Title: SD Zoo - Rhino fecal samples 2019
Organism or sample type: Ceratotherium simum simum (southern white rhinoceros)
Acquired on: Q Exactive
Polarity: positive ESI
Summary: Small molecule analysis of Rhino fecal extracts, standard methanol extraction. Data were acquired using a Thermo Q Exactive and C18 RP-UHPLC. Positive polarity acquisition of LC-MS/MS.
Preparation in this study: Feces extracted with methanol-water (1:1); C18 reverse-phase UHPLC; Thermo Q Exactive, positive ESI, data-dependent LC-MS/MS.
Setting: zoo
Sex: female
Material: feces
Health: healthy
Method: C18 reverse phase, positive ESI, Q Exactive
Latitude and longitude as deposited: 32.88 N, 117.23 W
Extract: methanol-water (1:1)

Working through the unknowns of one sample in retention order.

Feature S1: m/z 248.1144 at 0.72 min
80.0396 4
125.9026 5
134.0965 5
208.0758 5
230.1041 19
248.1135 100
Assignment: Ion formula probably C11H14N5O2+. Confidence 0.52.
Possible structures for C11H15N5O3 [M+H-H2O]+ (probability): Galidesivir, N=c1[nH]cnc2c(C3NC(CO)C(O)C3O)c[nH]c12 (0.11); not listed (0.89)
Annotated peaks: 134.0965 C9H12N+; 230.1041 C11H12N5O+ (H2O lost); 248.1135 C11H14N5O2+ precursor

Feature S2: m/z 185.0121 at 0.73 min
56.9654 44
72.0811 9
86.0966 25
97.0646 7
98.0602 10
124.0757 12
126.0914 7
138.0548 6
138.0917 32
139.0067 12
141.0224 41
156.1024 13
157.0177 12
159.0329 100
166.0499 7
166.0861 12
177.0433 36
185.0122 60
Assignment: Probably not a sample metabolite as such: calcium adduct ion, CaC6H9O4+. Confidence 0.71.

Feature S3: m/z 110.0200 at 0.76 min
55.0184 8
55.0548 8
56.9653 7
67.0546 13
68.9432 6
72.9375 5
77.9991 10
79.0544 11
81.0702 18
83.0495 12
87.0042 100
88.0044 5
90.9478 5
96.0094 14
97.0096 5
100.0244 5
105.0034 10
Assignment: Probably not a sample metabolite as such: magnesium adduct ion, MgC2H4N3O+. A better scan would help confirm this. Confidence 0.89.

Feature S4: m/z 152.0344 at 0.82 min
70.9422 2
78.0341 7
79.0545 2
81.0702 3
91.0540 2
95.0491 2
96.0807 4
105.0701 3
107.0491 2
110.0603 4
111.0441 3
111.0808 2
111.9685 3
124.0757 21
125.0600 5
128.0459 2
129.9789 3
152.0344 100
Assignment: Precursor loses C2H2O3 to 78.0341. By mass alone: 78.0341 C5H4N+. Formula: undetermined. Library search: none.

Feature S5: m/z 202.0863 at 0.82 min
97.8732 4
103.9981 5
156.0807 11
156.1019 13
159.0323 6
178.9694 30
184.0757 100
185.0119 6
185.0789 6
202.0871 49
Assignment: Precursor loses H2O to 184.0757, CH2O2 to 156.0807. Candidate ion formulas, none certain: C12H12NO2+ 0.93. Top candidate: [M+H]+ of C12H11NO2. Under C12H12NO2+: assigned ions: 184.0757 C12H10NO+, 156.0807 C11H10N+. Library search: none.

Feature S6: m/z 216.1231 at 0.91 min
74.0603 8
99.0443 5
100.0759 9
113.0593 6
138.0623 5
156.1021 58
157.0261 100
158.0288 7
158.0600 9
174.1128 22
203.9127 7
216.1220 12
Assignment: Ion formula probably C10H18NO4+.

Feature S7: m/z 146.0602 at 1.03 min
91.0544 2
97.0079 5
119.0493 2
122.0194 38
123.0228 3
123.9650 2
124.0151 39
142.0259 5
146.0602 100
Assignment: Ion formula C9H8NO+; adduct and structure open.

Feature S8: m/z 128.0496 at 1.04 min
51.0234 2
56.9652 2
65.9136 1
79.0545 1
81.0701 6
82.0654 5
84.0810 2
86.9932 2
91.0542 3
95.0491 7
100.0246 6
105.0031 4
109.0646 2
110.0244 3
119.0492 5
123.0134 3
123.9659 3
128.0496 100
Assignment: Ion formula C9H6N+; adduct and structure open. This ion alone may not settle the call.

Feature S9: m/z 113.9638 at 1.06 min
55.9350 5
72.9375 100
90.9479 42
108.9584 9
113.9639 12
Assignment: Probably not a sample metabolite as such: iron adduct ion, FeC2H4NO+. Confidence 0.97.

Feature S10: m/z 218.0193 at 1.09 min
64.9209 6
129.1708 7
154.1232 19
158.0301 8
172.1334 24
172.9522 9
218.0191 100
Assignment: Formula: undetermined. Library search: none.

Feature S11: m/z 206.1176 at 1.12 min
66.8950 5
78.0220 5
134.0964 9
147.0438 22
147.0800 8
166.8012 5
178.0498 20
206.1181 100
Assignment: Ion C12H16NO2+, likely [M+H]+ of C12H15NO2; structure open. Confidence 0.72.
Annotated peaks: 134.0964 C9H12N+ (C3H4O2 lost); 147.0438 C9H7O2+ (C3H9N lost); 147.0800 C10H11O+ (C2H5NO lost); 206.1181 C12H16NO2+ precursor

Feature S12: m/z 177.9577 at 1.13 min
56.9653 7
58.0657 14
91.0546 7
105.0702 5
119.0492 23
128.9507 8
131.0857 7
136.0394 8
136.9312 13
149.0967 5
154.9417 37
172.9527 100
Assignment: Likely inorganic or metal-containing ion. Confidence 0.80.

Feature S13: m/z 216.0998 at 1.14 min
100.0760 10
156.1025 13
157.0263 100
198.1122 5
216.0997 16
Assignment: Ion formula probably C11H15NNaO2+. Confidence 0.67.
Possible structures for C11H15NO2 [M+Na]+ (probability): 2-phenyl-2-(trimethylazaniumyl)acetate, C[N+](C)(C)C(C(=O)[O-])c1ccccc1 (0.12); not listed (0.88)
Annotated peaks: 100.0760 C5H10NO+; 156.1025 C8H14NO2+ (C3HNa lost); 157.0263 C8H6NaO2+ (C3H9N lost); 216.0997 C11H15NNaO2+ precursor

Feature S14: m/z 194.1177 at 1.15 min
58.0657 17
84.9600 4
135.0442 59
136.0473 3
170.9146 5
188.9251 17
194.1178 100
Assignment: [M]+ of C11H16NO2; best candidate, uncertain: (4-carboxyphenyl)methyl-trimethylazanium, C[N+](C)(C)Cc1ccc(C(=O)O)cc1. Class: Benzene and substituted derivatives. Confidence 0.68.
Possible structures for C11H16NO2 [M]+ (probability): (4-carboxyphenyl)methyl-trimethylazanium, C[N+](C)(C)Cc1ccc(C(=O)O)cc1 (0.68); (3-carboxyphenyl)methyl-trimethylazanium, C[N+](C)(C)Cc1cccc(C(=O)O)c1 (0.03); not listed (0.29)
Annotated peaks: 58.0657 C3H8N+; 135.0442 C8H7O2+ (C3H9N lost); 194.1178 C11H16NO2+ precursor

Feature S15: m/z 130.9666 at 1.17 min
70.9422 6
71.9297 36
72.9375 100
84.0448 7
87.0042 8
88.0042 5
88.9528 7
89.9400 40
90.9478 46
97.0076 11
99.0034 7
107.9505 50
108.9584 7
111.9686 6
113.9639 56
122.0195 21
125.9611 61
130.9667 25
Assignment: Likely inorganic or metal-containing ion. Confidence 0.80.
